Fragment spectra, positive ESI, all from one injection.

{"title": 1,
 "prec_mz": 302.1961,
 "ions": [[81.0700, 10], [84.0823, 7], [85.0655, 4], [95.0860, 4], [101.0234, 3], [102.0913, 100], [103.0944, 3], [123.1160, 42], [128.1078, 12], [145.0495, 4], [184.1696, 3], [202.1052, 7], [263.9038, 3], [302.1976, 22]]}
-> [M+H]+ of C15H27NO5; best candidate, uncertain: CC1(C)CC(OC(=O)CCC(=O)O)CC(C)(C)N1CCO. Eluted at 0.6 min.
Structure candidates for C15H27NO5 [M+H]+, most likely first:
64% CC1(C)CC(OC(=O)CCC(=O)O)CC(C)(C)N1CCO
5% CC1(C)CC(O)CC(C)(C)N1CCOC(=O)CCC(=O)O
4% CCON1C(C)(C)CC(OC(=O)CCC(=O)O)CC1(C)C
3% CC(O)N1C(C)(C)CC(OC(=O)CCC(=O)O)CC1(C)C
24% something else
Peak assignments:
81.0700: C6H9+
85.0655: C5H9O+
102.0913: C5H12NO+
123.1160: C9H15+
202.1052: C9H16NO4+
302.1976: precursor

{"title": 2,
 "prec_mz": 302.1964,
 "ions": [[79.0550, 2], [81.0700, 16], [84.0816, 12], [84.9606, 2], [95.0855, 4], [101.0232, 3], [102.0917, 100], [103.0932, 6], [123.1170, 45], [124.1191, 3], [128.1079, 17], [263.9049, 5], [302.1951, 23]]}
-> [M+H]+ of C15H27NO5; best candidate, uncertain: CC1(C)CC(OC(=O)CCC(=O)O)CC(C)(C)N1CCO. Eluted at 0.8 min.
Structure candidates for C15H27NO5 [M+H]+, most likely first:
65% CC1(C)CC(OC(=O)CCC(=O)O)CC(C)(C)N1CCO
5% CC1(C)CC(O)CC(C)(C)N1CCOC(=O)CCC(=O)O
4% CCON1C(C)(C)CC(OC(=O)CCC(=O)O)CC1(C)C
3% CC(O)N1C(C)(C)CC(OC(=O)CCC(=O)O)CC1(C)C
23% something else
Peak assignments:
81.0700: C6H9+
95.0855: C7H11+
102.0917: C5H12NO+
123.1170: C9H15+
302.1951: precursor

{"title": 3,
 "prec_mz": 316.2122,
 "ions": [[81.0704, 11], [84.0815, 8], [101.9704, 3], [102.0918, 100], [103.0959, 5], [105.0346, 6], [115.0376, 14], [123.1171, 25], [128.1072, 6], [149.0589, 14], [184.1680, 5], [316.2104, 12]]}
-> C16H30NO5+; most likely C16H29NO5 as [M+H]+. No structure assigned. Likely class: Fatty Acyls. Eluted at 2.2 min.
Structure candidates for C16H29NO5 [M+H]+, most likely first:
11% COC(=O)CCC(=O)OCCN1C(C)(C)CC(O)CC1(C)C
3% CC1(C)CC(OC(=O)CCCC(=O)O)CC(C)(C)N1CCO (in silico)
3% COC(=O)CCC(=O)OC1CC(C)(C)N(CCO)C(C)(C)C1 (in silico)
83% something else
Peak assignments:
81.0704: C6H9+
84.0815: C5H10N+
102.0918: C5H12NO+
115.0376: C5H7O3+
123.1171: C9H15+
128.1072: C7H14NO+
149.0589: C9H9O2+
184.1680: C11H22NO+
316.2104: precursor

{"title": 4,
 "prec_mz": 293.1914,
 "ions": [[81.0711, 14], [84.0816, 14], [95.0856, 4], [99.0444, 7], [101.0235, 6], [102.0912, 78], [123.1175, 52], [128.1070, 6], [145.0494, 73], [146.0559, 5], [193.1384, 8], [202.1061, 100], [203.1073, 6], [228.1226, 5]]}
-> Low-mass fragments fit 128.1070 C7H14NO+. No formula scored well. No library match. Eluted at 2.6 min.

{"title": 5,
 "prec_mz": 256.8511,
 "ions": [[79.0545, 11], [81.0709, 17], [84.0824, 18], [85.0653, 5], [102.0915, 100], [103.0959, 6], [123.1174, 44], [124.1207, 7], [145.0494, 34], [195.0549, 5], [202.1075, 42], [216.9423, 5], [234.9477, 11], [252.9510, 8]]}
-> No formula scored well. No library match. Eluted at 2.7 min.

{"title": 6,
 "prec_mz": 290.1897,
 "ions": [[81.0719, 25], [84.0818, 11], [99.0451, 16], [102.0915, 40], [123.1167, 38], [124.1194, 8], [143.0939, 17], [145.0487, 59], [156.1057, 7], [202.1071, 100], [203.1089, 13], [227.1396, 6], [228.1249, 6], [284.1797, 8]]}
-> Low-mass fragments fit 123.1167 C9H15+, 102.0915 C5H12NO+. No formula scored well. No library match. Eluted at 2.9 min.

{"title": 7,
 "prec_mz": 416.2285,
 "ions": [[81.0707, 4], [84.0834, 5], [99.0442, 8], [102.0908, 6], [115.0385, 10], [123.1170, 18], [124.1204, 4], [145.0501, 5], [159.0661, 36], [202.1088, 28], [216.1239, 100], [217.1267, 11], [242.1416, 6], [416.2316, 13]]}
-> Ion formula probably C20H34NO8+. This scan alone may not settle the call. Eluted at 2.9 min.

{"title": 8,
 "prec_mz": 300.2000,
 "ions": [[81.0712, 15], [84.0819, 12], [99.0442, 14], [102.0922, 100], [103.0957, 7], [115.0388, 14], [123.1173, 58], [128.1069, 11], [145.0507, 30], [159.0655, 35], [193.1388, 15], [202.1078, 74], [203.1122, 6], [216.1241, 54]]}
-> Reads as magnesium adduct ion (MgC12H31NO4Na+). Eluted at 2.9 min.

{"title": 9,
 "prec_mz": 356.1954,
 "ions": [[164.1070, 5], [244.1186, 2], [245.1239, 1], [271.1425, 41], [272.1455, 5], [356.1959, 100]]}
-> Low-mass fragments fit 164.1070 C10H14NO+. Tentative formulas, best first: C20H26N3O3+ (score 0.24, explains 71%). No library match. Eluted at 3.0 min.

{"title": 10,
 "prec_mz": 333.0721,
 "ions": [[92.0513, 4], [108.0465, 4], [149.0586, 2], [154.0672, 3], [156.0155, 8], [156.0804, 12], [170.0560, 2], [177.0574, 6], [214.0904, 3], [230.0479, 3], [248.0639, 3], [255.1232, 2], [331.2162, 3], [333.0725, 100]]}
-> Low-mass fragments fit 156.0804 C11H10N+. Tentative formulas, best first: C12H17N2O7S+ (score 0.29, explains 83%). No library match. Eluted at 3.8 min.

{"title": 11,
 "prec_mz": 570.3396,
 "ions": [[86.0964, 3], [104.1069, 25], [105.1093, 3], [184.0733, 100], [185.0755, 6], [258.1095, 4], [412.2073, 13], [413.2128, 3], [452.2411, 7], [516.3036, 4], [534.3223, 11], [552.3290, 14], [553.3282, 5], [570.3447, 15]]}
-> A weak lead: LPC 18:1;O3, C26H52NO10P, [M+H]+. Eluted at 4.0 min.
Peak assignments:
104.1069: C5H14NO+
412.2073: C17H35NO8P+
452.2411: C20H39NO8P+
552.3290: C26H51NO9P+

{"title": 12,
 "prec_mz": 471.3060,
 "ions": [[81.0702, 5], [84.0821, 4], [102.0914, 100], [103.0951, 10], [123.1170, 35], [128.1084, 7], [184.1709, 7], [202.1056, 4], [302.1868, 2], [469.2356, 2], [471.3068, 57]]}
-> Ion formula probably C24H43N2O7+. Eluted at 4.6 min.
Peak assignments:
81.0702: C6H9+
102.0914: C5H12NO+
123.1170: C9H15+
471.3068: precursor

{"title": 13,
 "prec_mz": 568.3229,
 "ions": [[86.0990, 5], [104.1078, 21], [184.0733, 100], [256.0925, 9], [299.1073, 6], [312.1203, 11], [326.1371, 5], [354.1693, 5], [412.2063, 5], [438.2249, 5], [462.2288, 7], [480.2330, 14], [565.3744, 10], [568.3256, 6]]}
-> C26H51NO10P+; most likely C26H50NO10P as [M+H]+. No structure assigned. Eluted at 4.9 min.
Structure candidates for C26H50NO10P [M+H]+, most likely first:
4% CCCCCC(C=CC=CCCCCCCCC(=O)OC(COO)COP(=O)([O-])OCC[N+](C)(C)C)OO (in silico)
4% CCCCCC=CC=CC(CCCCCCCC(=O)OC(COO)COP(=O)([O-])OCC[N+](C)(C)C)OO (in silico)
3% CCCCCC(C=CC=CCCCCCCCC(=O)OCC(COP(=O)([O-])OCC[N+](C)(C)C)OO)OO (in silico)
89% something else
Peak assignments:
256.0925: C8H19NO6P+
326.1371: C12H25NO7P+
412.2063: C17H35NO8P+
438.2249: C19H37NO8P+
480.2330: C21H39NO9P+
568.3256: precursor

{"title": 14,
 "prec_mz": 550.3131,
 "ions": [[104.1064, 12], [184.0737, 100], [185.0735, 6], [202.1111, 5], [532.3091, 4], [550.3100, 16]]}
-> C26H49NO9P+; most likely C26H48NO9P as [M+H]+. No structure assigned. Eluted at 5.0 min.
Peak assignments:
104.1064: C5H14NO+
550.3100: precursor

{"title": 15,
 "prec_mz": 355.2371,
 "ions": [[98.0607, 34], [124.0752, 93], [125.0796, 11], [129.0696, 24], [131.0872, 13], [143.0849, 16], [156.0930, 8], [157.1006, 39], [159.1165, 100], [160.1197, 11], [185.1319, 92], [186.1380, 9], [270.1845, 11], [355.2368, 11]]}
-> Ion formula probably C22H31N2O2+. Eluted at 5.1 min.
Peak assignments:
98.0607: C5H8NO+
124.0752: C7H10NO+
129.0696: C10H9+
143.0849: C11H11+
157.1006: C12H13+
159.1165: C12H15+
185.1319: C14H17+
270.1845: C18H24NO+
355.2368: precursor

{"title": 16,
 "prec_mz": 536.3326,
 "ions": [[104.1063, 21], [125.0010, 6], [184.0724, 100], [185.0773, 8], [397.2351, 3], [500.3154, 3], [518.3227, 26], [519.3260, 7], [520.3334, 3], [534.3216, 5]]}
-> C26H51NO8P+; most likely C26H50NO8P as [M+H]+. No structure assigned. Eluted at 5.2 min.
Peak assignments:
104.1063: C5H14NO+
518.3227: C26H49NO7P+

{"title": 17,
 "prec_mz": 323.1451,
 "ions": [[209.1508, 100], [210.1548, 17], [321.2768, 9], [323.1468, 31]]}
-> Ion formula probably C15H24NaO6+. This scan alone may not settle the call. Eluted at 5.4 min.
Peak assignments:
209.1508: C11H22NaO2+
323.1468: precursor

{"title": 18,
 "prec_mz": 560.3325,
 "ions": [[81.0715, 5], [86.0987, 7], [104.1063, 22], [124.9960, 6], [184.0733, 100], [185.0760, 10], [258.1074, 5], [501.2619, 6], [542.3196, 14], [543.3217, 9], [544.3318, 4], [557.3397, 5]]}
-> C28H51NO8P+; most likely C28H50NO8P as [M+H]+. No structure assigned. Likely class: Glycerophospholipids. Eluted at 5.4 min.
Peak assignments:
104.1063: C5H14NO+
258.1074: C8H21NO6P+
501.2619: C25H42O8P+
542.3196: C28H49NO7P+

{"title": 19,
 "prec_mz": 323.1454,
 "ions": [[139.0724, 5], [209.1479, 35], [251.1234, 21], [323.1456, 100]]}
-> Ion formula probably C15H24NaO6+. Eluted at 5.5 min.

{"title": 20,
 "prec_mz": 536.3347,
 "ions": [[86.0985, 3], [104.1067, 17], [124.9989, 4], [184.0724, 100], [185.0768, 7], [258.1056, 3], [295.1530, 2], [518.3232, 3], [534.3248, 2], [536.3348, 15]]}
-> A weak lead: LPC 18:2;O, C26H50NO8P, [M+H]+. Eluted at 5.5 min.
Peak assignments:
104.1067: C5H14NO+
124.9989: C2H6O4P+
536.3348: precursor

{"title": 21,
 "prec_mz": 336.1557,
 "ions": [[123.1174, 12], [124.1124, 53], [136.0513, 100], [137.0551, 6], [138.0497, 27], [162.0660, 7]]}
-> Low-mass fragments fit 124.1124 C8H14N+, 123.1174 C9H15+. Tentative formulas, best first: C13H26N3O5S+ (score 0.15, explains 100%). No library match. Eluted at 5.5 min.

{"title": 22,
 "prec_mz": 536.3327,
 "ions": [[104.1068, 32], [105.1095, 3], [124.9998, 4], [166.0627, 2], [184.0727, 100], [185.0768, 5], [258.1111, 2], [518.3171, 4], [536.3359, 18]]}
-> A weak lead: LPC 18:2;O, C26H50NO8P, [M+H]+. Eluted at 5.6 min.
Peak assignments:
104.1068: C5H14NO+
124.9998: C2H6O4P+
536.3359: precursor

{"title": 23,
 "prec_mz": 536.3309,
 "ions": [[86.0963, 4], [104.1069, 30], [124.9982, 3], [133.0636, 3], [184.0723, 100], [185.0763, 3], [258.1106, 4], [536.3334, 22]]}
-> A weak lead: LPC 18:2;O, C26H50NO8P, [M+H]+. Eluted at 5.6 min.
Peak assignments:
104.1069: C5H14NO+
536.3334: precursor

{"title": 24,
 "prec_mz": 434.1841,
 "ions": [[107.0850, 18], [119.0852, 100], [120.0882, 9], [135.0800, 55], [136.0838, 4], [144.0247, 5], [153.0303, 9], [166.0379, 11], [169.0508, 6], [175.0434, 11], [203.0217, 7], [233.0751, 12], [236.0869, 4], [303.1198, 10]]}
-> Low-mass fragments fit 119.0852 C9H11+, 107.0850 C8H11+. No formula scored well. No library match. Eluted at 5.8 min.

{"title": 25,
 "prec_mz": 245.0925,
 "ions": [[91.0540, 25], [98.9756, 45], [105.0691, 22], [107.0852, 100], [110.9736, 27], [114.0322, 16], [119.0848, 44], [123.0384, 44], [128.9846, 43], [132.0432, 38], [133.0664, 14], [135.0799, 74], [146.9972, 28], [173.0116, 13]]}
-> Low-mass fragments fit 119.0848 C9H11+, 107.0852 C8H11+, 105.0691 C8H9+, 91.0540 C7H7+. Often a marker: 91.0540 (benzyl or tropylium); isomers are possible. No formula scored well. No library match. Eluted at 5.8 min.

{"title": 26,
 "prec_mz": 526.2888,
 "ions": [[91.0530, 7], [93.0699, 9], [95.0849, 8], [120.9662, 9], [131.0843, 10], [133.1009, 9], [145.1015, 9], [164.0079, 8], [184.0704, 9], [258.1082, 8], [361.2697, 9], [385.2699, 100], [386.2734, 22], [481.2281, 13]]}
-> The ion is C27H45NO7P+. Eluted at 6.1 min.

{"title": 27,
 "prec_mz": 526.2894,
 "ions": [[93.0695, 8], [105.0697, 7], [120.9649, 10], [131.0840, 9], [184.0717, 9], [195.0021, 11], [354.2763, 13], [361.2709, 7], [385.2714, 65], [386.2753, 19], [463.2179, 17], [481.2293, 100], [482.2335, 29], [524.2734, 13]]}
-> Ion formula probably C27H45NO7P+. Eluted at 6.2 min.
Peak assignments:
93.0695: C7H9+
105.0697: C8H9+
131.0840: C10H11+
361.2709: C23H37O3+
385.2714: C25H37O3+
481.2293: C25H38O7P+

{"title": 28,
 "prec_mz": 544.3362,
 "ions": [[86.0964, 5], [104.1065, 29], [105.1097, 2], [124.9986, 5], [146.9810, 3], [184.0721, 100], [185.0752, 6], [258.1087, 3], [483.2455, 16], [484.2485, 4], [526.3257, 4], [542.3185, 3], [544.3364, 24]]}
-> Likely the lipid LPC 20:4 (C28H50NO7P, [M+H]+). Eluted at 6.2 min.
Peak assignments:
86.0964: C5H12N+
104.1065: C5H14NO+
124.9986: C2H6O4P+
526.3257: C28H49NO6P+
544.3364: precursor

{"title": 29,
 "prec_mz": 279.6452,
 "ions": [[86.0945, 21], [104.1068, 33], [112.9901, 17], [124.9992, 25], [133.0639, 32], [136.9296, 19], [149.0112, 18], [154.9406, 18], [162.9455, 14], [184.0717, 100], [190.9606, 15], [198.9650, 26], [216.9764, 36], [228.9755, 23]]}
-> No formula scored well. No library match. Eluted at 6.3 min.

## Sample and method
Species: Mus musculus
MS platform: impact
Preparation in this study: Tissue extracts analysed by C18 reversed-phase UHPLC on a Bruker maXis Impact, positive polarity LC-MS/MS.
Method: C18 RP-UHPLC positive maXis Impact
Material: uterus
